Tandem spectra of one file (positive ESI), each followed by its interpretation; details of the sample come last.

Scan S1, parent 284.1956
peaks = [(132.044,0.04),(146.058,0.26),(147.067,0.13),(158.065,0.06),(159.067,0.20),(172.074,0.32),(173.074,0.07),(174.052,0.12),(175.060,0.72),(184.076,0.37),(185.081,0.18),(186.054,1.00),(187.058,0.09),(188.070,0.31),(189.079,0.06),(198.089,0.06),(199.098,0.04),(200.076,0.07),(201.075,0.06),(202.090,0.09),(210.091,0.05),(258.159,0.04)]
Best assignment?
Likely calcium adduct ion: CaC13H30N3O+. Confidence 0.91. It comes off at 273 s.

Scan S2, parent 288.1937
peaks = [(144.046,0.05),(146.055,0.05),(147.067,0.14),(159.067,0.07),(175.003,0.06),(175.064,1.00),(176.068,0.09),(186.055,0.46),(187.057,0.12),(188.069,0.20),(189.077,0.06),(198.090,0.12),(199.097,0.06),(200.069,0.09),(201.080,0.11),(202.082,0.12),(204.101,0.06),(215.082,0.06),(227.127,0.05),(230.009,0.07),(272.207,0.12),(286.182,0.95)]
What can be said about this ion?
Ion formula probably C18H26NO2+. It comes off at 383 s.

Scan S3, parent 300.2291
peaks = [(146.056,0.03),(159.069,1.00),(160.073,0.12),(172.076,0.66,"C11H10NO+"),(173.082,0.10),(184.077,0.19),(185.083,0.14),(186.090,0.07,"C12H12NO+"),(198.098,0.02),(228.136,0.02),(298.219,0.43)]
Best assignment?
Tentatively 2-Undecyl-4(1H)-quinolinone, CCCCCCCCCCCc1cc(=O)c2ccccc2[nH]1 or a related isomer (C20H29NO, [M+H]+). Confidence 0.68. It comes off at 303 s.
Ranked candidates for C20H29NO [M+H]+: 2-Undecyl-4(1H)-quinolinone, CCCCCCCCCCCc1cc(=O)c2ccccc2[nH]1 (0.68) | none of these (0.32)

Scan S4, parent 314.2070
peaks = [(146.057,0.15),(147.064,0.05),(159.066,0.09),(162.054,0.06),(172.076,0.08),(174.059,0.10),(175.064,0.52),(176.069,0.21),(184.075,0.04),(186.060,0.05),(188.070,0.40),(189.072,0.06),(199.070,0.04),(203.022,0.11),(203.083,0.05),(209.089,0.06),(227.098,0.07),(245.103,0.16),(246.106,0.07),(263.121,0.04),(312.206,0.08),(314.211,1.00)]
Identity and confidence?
Likely magnesium adduct ion: MgC16H33NOCl+. Confidence 0.64. It comes off at 307 s.

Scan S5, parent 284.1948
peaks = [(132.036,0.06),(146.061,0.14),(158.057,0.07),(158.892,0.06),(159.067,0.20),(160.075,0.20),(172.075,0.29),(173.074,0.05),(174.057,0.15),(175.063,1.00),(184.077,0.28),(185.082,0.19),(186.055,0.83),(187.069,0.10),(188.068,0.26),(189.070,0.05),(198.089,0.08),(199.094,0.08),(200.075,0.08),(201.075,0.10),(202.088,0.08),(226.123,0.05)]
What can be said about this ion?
Likely calcium adduct ion: CaC13H30N3O+. Confidence 0.91. It comes off at 272 s.

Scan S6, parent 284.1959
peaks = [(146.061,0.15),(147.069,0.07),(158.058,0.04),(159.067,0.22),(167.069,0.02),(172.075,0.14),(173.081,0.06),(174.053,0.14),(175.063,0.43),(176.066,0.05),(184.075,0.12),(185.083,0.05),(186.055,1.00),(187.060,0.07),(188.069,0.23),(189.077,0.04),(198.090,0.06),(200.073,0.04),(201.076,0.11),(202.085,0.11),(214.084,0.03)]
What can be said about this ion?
Likely calcium adduct ion: CaC13H30N3O+. Confidence 0.91. It comes off at 282 s.

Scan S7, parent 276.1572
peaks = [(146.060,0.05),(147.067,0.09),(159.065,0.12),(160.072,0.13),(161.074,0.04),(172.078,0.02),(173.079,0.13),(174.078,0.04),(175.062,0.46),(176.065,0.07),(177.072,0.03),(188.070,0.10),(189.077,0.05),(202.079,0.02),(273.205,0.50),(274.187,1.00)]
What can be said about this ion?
Ion C16H22NO3+, likely [M+H]+ of C16H21NO3; structure open. Much of the strong signal is not assigned to this ion. It comes off at 268 s.

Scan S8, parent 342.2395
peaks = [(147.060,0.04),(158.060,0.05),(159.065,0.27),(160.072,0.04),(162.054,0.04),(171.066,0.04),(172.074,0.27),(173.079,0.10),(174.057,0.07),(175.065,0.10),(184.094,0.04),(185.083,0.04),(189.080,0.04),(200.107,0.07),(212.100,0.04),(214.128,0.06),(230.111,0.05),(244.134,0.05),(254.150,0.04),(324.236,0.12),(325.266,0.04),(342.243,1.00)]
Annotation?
Ion formula probably C22H32NO2+. It comes off at 312 s.

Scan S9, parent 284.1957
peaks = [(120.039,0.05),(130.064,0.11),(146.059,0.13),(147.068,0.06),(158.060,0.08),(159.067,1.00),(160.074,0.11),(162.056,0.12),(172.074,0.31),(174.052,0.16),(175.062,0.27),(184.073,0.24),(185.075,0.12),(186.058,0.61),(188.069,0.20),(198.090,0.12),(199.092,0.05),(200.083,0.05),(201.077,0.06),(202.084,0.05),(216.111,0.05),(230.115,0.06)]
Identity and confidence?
Likely calcium adduct ion: CaC13H30N3O+. Confidence 0.91. It comes off at 270 s.

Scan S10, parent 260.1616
peaks = [(104.052,0.03),(113.966,0.03),(146.060,0.05,"C9H8NO+"),(147.068,0.06),(148.075,0.05,"C9H10NO+"),(157.049,0.04),(170.073,0.05),(175.062,0.35),(176.071,0.04,"C10H10NO2+ loss of C6H12"),(187.096,0.04),(188.071,0.14,"C11H10NO2+ loss of C5H12"),(190.090,0.03),(242.162,0.03),(250.878,0.04),(258.152,0.05),(260.165,1.00,"precursor")]
What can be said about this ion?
Ion C16H22NO2+, likely [M+H]+ of C16H21NO2; structure open. Confidence 0.74. It comes off at 352 s.
Ranked candidates for C16H21NO2 [M+H]+: 2-heptyl-3-hydroxy-4(1H)-Quinolone, CCCCCCCc1nc2ccccc2c(O)c1O (0.24) | none of these (0.76)

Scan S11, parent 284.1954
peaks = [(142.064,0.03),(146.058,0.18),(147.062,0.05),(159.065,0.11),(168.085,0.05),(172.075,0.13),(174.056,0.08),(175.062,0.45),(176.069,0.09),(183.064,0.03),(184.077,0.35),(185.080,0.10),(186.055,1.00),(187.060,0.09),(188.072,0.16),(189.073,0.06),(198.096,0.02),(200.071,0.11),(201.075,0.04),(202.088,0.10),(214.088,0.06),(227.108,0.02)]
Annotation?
Likely calcium adduct ion: CaC13H30N3O+. Confidence 0.91. It comes off at 284 s.

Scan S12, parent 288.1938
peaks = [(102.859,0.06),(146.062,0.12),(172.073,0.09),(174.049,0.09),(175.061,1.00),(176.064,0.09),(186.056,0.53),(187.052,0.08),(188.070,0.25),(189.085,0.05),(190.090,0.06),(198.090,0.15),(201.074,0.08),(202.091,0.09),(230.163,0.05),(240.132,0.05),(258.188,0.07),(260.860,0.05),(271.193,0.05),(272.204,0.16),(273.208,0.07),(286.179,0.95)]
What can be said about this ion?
Ion formula C18H26NO2+; adduct and structure open. It comes off at 381 s.

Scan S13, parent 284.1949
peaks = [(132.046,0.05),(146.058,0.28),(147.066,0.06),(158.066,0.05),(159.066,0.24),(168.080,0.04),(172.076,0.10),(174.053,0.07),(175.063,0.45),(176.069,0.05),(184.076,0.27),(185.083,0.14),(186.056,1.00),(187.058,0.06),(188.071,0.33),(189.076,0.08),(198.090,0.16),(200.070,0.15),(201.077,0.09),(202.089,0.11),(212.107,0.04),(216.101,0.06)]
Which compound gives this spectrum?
Likely calcium adduct ion: CaC13H30N3O+. Confidence 0.91. It comes off at 280 s.

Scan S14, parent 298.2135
peaks = [(130.063,0.01),(145.053,0.02),(158.056,0.02),(159.068,0.41),(160.071,0.05),(172.076,0.42,"C11H10NO+"),(173.081,0.11),(183.068,0.01),(184.073,0.04),(185.081,0.02),(186.090,0.03,"C12H12NO+"),(187.096,0.01),(198.089,0.03,"C13H12NO+"),(199.095,0.01),(200.104,0.01),(210.091,0.02),(212.104,0.01),(296.200,0.06),(298.217,1.00,"precursor")]
Which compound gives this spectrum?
Tentatively CCCCCCCCC=CCc1cc(=O)c2ccccc2[nH]1 or a related isomer (C20H27NO, [M+H]+). Class: Quinolines and derivatives. Confidence 0.53. It comes off at 282 s.
Ranked candidates for C20H27NO [M+H]+: CCCCCCCCC=CCc1cc(=O)c2ccccc2[nH]1 (0.53) | 2-[(E)-dec-1-enyl]-1-methylquinolin-4-one, CCCCCCCCC=Cc1cc(=O)c2ccccc2n1C (0.06) | 2-octyl-1-prop-1-enylquinolin-4-one, CC=Cn1c(CCCCCCCC)cc(=O)c2ccccc21 (0.04) | none of these (0.37)

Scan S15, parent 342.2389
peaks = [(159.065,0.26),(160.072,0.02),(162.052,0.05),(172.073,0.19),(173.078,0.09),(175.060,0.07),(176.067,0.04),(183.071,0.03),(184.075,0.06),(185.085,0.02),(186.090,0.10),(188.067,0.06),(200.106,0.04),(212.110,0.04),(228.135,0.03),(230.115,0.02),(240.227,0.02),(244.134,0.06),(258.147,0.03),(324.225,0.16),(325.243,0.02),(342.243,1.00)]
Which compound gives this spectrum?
Ion formula probably C22H32NO2+. It comes off at 313 s.

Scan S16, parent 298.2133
peaks = [(145.053,0.01),(158.059,0.01),(159.067,0.45),(160.072,0.05),(172.075,0.38,"C11H10NO+"),(173.081,0.10),(183.068,0.01),(184.074,0.05,"C12H10NO+"),(185.081,0.03),(186.088,0.03),(196.077,0.02),(198.090,0.05,"C13H12NO+"),(199.096,0.02),(210.092,0.04),(211.095,0.01),(212.105,0.01),(224.105,0.02),(296.200,0.10),(298.217,1.00,"precursor")]
What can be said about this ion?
Tentatively CCCCCCCCC=CCc1cc(=O)c2ccccc2[nH]1 or a related isomer (C20H27NO, [M+H]+). Confidence 0.52. It comes off at 280 s.
Ranked candidates for C20H27NO [M+H]+: CCCCCCCCC=CCc1cc(=O)c2ccccc2[nH]1 (0.52) | 2-[(E)-dec-1-enyl]-1-methylquinolin-4-one, CCCCCCCCC=Cc1cc(=O)c2ccccc2n1C (0.06) | 2-octyl-1-prop-1-enylquinolin-4-one, CC=Cn1c(CCCCCCCC)cc(=O)c2ccccc21 (0.04) | none of these (0.38)

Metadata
Sample origin: Pseudomonas aeruginosa
Instrument: microTOF LC
Study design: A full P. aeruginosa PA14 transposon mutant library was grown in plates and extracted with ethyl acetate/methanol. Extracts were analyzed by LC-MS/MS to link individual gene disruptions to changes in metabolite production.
Strain: PA14
Extract: ethyl acetate/methanol
Genotype: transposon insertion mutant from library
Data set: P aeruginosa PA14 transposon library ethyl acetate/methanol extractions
